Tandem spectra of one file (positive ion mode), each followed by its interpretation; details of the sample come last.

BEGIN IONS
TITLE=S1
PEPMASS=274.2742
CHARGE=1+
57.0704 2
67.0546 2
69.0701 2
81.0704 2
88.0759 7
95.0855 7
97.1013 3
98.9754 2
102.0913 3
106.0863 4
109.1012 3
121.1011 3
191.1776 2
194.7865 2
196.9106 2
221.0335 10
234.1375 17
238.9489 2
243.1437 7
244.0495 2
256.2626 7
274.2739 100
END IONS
The ion is C16H36NO2+. Class: Fatty Acyls. (p = 0.99). tR 7.6 min.
Peak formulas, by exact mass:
  m/z 57.0704 C4H9+
  m/z 67.0546 C5H7+
  m/z 69.0701 C5H9+
  m/z 81.0704 C6H9+
  m/z 95.0855 C7H11+
  m/z 97.1013 C7H13+
  m/z 109.1012 C8H13+
  m/z 121.1011 C9H13+
  m/z 256.2626 C16H34NO+
  m/z 274.2739 C16H36NO2+ precursor

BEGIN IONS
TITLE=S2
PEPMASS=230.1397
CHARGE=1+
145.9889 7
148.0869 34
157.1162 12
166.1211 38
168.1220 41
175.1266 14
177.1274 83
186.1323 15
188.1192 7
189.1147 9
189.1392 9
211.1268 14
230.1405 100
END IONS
Best ion formula, uncertain: C12H16N5+. A better scan would help confirm this. tR 7.6 min.

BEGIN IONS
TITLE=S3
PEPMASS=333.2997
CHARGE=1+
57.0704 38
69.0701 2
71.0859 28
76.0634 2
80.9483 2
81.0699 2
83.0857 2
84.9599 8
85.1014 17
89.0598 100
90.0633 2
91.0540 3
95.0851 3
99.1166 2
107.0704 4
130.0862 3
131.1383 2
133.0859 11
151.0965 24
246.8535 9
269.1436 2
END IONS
Tentatively 2-[2-(2-tridecoxyethoxy)ethoxy]ethanol, CCCCCCCCCCCCCOCCOCCOCCO or a related isomer (C19H40O4, [M+H]+). Class: Organooxygen compounds. (p = 0.64). tR 7.6 min.
Peak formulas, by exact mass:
  m/z 57.0704 C4H9+
  m/z 71.0859 C5H11+
  m/z 85.1014 C6H13+
  m/z 151.0965 C6H15O4+
Candidates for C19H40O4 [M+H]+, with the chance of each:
  64% 2-[2-(2-tridecoxyethoxy)ethoxy]ethanol, CCCCCCCCCCCCCOCCOCCOCCO
  4% 2-[2-[2-(11-methyldodecoxy)ethoxy]ethoxy]ethanol, CC(C)CCCCCCCCCCOCCOCCOCCO
  32% something else

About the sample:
Instrument: Q Exactive
Study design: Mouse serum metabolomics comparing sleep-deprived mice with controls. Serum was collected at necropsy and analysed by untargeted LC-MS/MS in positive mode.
Run type: blank
Method: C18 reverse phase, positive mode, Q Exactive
Project: ONR Primary - plasma
Tags: sleep, GNPS, plasma, metabolomics
Accession: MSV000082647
